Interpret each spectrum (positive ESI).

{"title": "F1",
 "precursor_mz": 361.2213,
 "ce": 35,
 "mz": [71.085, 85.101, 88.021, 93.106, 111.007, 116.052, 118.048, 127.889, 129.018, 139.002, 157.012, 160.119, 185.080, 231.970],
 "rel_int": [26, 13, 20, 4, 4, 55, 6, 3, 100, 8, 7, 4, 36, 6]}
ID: Tentatively Tributyl citrate, CCCCOC(=O)CC(O)(CC(=O)OCCCC)C(=O)OCCCC or a related isomer (C18H32O7, [M+H]+). The spectrum may be mixed. Observed at 1.7 min.
Fragment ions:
- 71.085 C5H11+
- 85.101 C6H13+
- 111.007 C5H3O3+
- 129.018 C5H5O4+
- 157.012 C6H5O5+
- 185.080 C9H13O4+
Candidates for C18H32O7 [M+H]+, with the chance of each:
- 0.45 Tributyl citrate, CCCCOC(=O)CC(O)(CC(=O)OCCCC)C(=O)OCCCC
- 0.10 tris(2-methylpropyl) 2-hydroxypropane-1,2,3-tricarboxylate, CC(C)COC(=O)CC(O)(CC(=O)OCC(C)C)C(=O)OCC(C)C
- 0.08 CCCCCCCCOC(=O)CC(O)(CC(=O)OCCCC)C(=O)O
- 0.07 2-(2-dodecoxy-2-oxoethyl)-2-hydroxybutanedioic acid, CCCCCCCCCCCCOC(=O)CC(O)(CC(=O)O)C(=O)O
- 0.30 none of these

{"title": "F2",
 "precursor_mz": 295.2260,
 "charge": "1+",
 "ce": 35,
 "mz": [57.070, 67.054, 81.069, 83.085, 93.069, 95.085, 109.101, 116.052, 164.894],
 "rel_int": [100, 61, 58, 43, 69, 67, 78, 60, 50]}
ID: Tentative composition C18H31O3+. Observed at 1.7 min.
Fragment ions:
- 57.070 C4H9+
- 67.054 C5H7+
- 81.069 C6H9+
- 83.085 C6H11+
- 93.069 C7H9+
- 95.085 C7H11+
- 109.101 C8H13+
Candidates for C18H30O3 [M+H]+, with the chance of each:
- 0.27 colneleic acid, CCCCCC=CC=COC=CCCCCCCC(=O)O
- 0.10 etheroleic acid, CCCCC=COC=CC=CCCCCCCCC(=O)O
- 0.63 none of these

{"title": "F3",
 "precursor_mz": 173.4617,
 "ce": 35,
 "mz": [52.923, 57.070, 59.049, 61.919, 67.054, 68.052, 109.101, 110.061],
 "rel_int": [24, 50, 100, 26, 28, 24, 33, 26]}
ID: Not annotated. The spectrum may be mixed. Observed at 1.8 min.

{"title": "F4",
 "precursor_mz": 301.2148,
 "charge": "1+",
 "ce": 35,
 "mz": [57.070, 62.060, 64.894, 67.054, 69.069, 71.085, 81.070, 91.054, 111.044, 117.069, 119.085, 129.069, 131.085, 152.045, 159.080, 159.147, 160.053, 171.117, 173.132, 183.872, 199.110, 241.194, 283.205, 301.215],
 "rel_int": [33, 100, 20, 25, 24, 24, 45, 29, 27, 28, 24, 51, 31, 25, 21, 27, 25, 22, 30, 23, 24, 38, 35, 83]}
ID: Ion formula C20H29O2+; adduct and structure open. Observed at 1.8 min.
Fragment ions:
- 57.070 C4H9+
- 67.054 C5H7+
- 69.069 C5H9+
- 71.085 C5H11+
- 81.070 C6H9+
- 91.054 C7H7+
- 111.044 C6H7O2+
- 117.069 C9H9+
- 119.085 C9H11+
- 129.069 C10H9+
- 131.085 C10H11+
- 159.080 C11H11O+
- 171.117 C13H15+
- 173.132 C13H17+
- 199.110 C14H15O+
- 241.194 C18H25+ (C2H4O2 lost)
- 283.205 C20H27O+ (H2O lost)
- 301.215 C20H29O2+ (precursor)

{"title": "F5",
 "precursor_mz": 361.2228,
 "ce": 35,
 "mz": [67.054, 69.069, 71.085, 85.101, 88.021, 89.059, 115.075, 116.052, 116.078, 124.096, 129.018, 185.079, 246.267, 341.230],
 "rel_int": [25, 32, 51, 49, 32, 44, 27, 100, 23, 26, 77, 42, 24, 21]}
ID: Ion formula C18H33O7+; adduct and structure open. Class: Carboxylic acids and derivatives. Observed at 1.8 min.
Fragment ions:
- 67.054 C5H7+
- 69.069 C5H9+
- 71.085 C5H11+
- 85.101 C6H13+
- 89.059 C4H9O2+
- 115.075 C6H11O2+
- 129.018 C5H5O4+
- 185.079 C9H13O4+

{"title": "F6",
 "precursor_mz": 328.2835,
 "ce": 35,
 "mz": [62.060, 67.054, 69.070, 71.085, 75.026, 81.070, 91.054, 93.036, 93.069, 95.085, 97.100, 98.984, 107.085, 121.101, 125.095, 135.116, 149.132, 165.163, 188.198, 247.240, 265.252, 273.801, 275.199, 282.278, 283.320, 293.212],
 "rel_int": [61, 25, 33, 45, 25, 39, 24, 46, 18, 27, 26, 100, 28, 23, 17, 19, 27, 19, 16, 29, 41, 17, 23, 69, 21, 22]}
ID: Likely formula C19H37NO3 ([M+H]+, ion C19H38NO3+). Observed at 1.8 min.
Fragment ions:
- 62.060 C2H8NO+
- 67.054 C5H7+
- 69.070 C5H9+
- 71.085 C5H11+
- 81.070 C6H9+
- 91.054 C7H7+
- 93.069 C7H9+
- 95.085 C7H11+
- 97.100 C7H13+
- 107.085 C8H11+
- 121.101 C9H13+
- 125.095 C8H13O+
- 135.116 C10H15+
- 149.132 C11H17+
- 165.163 C12H21+
- 247.240 C18H31+ (CH7NO3 lost)
- 265.252 C18H33O+ (CH5NO2 lost)
- 282.278 C18H36NO+ (CH2O2 lost)

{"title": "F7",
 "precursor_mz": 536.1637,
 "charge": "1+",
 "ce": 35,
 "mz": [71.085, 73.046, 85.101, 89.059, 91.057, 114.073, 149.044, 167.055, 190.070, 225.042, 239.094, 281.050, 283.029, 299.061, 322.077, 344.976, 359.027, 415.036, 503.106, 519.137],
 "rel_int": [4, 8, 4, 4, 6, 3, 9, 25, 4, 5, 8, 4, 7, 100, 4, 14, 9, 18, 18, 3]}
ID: Reads as siloxane background ion. Observed at 1.7 min.

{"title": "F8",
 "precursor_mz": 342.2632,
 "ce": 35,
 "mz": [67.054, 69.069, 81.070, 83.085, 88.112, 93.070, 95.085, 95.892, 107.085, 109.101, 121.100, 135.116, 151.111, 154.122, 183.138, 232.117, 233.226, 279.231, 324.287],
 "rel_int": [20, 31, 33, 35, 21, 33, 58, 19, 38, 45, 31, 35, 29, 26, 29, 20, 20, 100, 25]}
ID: Tentative composition C19H36NO4+. Observed at 1.8 min.
Fragment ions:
- 67.054 C5H7+
- 69.069 C5H9+
- 81.070 C6H9+
- 83.085 C6H11+
- 93.070 C7H9+
- 95.085 C7H11+
- 107.085 C8H11+
- 109.101 C8H13+
- 121.100 C9H13+
- 135.116 C10H15+
- 151.111 C10H15O+
- 154.122 C9H16NO+
- 183.138 C11H19O2+
- 233.226 C17H29+
- 279.231 C18H31O2+ (CH5NO2 lost)

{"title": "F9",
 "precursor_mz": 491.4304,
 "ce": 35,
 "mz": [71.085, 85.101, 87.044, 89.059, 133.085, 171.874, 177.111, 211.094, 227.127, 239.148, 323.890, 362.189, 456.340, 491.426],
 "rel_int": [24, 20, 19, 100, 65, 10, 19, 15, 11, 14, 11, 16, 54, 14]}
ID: Unassigned. The spectrum may be mixed. Observed at 1.7 min.

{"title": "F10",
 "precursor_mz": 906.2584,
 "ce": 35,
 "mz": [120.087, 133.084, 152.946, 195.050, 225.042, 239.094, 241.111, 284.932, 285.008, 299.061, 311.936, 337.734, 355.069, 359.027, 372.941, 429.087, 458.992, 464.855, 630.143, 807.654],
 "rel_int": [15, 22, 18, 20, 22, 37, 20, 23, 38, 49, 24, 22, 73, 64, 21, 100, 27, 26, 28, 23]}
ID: Reads as siloxane background ion. A better scan would help confirm this. Observed at 1.7 min.

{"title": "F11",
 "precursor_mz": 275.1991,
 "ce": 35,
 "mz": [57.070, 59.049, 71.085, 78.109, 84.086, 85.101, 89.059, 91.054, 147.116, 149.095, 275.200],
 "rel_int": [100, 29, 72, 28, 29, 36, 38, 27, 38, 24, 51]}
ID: Tentative composition C18H27O2+. Observed at 1.8 min.
Fragment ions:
- 57.070 C4H9+
- 59.049 C3H7O+
- 71.085 C5H11+
- 85.101 C6H13+
- 91.054 C7H7+
- 147.116 C11H15+
- 149.095 C10H13O+
- 275.200 C18H27O2+ (precursor)

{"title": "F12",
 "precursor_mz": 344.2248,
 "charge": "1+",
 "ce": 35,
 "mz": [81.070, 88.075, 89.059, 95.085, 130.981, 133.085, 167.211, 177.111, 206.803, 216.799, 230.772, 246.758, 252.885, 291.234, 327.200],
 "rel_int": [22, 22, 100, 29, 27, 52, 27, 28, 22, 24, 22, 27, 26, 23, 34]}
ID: No annotation. Observed at 1.8 min.

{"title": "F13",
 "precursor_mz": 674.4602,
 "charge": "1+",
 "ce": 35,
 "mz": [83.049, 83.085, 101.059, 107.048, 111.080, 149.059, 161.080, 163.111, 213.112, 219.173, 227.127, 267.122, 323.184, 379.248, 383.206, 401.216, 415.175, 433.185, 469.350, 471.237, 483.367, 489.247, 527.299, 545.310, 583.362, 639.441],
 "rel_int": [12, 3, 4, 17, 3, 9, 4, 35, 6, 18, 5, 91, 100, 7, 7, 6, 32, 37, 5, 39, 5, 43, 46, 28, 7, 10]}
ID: [M+NH4]+ of C39H60O8; best candidate, uncertain: CC(C)(C)c1cc(CCC(=O)OCC(CO)(CO)COC(=O)CCc2cc(C(C)(C)C)c(O)c(C(C)(C)C)c2)cc(C(C)(C)C)c1O. Observed at 1.7 min.
Fragment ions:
- 83.049 C5H7O+
- 107.048 C7H7O+
- 149.059 C9H9O2+
- 161.080 C7H13O4+
- 163.111 C11H15O+
- 213.112 C11H17O4+
- 219.173 C15H23O+
- 227.127 C12H19O4+
- 267.122 C14H19O5+
- 323.184 C18H27O5+
- 383.206 C20H31O7+
- 401.216 C20H33O8+
- 433.185 C23H29O8+
- 469.350 C27H49O6+
- 483.367 C28H51O6+
- 489.247 C27H37O8+
- 545.310 C31H45O8+
Candidates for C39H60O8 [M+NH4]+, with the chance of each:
- 0.58 CC(C)(C)c1cc(CCC(=O)OCC(CO)(CO)COC(=O)CCc2cc(C(C)(C)C)c(O)c(C(C)(C)C)c2)cc(C(C)(C)C)c1O
- 0.42 none of these

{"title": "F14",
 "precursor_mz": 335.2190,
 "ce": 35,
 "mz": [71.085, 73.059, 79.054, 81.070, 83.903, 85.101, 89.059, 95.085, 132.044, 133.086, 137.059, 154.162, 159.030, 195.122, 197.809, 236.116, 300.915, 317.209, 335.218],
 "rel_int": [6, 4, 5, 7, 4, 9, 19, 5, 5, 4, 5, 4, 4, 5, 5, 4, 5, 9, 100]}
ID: Tentative composition C20H31O4+. A better scan would help confirm this. Observed at 1.8 min.
Fragment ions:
- 71.085 C5H11+
- 79.054 C6H7+
- 81.070 C6H9+
- 85.101 C6H13+
- 95.085 C7H11+
- 137.059 C8H9O2+
- 317.209 C20H29O3+ (H2O lost)
- 335.218 C20H31O4+ (precursor)

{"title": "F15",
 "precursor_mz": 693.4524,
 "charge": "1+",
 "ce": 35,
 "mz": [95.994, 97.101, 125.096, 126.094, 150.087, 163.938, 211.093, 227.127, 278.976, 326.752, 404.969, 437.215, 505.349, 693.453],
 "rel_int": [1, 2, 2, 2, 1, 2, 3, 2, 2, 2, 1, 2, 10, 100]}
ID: Tentative composition C37H66NaO10+. Observed at 1.7 min.
Fragment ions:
- 97.101 C7H13+
- 125.096 C8H13O+
- 211.093 C9H16NaO4+
- 227.127 C12H19O4+
- 693.453 C37H66NaO10+ (precursor)

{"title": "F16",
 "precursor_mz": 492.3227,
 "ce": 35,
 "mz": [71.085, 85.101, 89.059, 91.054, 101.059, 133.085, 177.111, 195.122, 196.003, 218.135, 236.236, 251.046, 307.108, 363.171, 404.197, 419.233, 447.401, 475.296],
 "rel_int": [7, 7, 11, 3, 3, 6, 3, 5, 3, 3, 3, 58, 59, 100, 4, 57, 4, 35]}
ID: [M+NH4]+ of C28H43O4P; best candidate, uncertain: bis(2,4-ditert-butylphenyl) hydrogen phosphate, CC(C)(C)c1ccc(OP(=O)(O)Oc2ccc(C(C)(C)C)cc2C(C)(C)C)c(C(C)(C)C)c1. Class: Organic phosphoric acids and derivatives. Observed at 1.7 min.
Fragment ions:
- 71.085 C5H11+
- 85.101 C6H13+
- 251.046 C12H12O4P+
- 307.108 C16H20O4P+
- 363.171 C20H28O4P+
- 419.233 C24H36O4P+ (C4H11N lost)
- 475.296 C28H44O4P+ (NH3 lost)
Candidates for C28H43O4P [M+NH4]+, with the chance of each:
- 0.61 bis(2,4-ditert-butylphenyl) hydrogen phosphate, CC(C)(C)c1ccc(OP(=O)(O)Oc2ccc(C(C)(C)C)cc2C(C)(C)C)c(C(C)(C)C)c1
- 0.04 bis(2,6-ditert-butylphenyl) hydrogen phosphate, CC(C)(C)c1cccc(C(C)(C)C)c1OP(=O)(O)Oc1c(C(C)(C)C)cccc1C(C)(C)C
- 0.03 bis(3,5-ditert-butylphenyl) hydrogen phosphate, CC(C)(C)c1cc(OP(=O)(O)Oc2cc(C(C)(C)C)cc(C(C)(C)C)c2)cc(C(C)(C)C)c1
- 0.32 none of these

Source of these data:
Organism or sample type: Homo sapiens
Acquired on: Obitrap ID-X Tribrid
Material: tibial bone
Method: HILIC, positive ESI, metabolomics
Time: 2-10 days (fresh, pre-placement)
Decomposition stage: Fresh
Clinical group: deceased body donor
Study: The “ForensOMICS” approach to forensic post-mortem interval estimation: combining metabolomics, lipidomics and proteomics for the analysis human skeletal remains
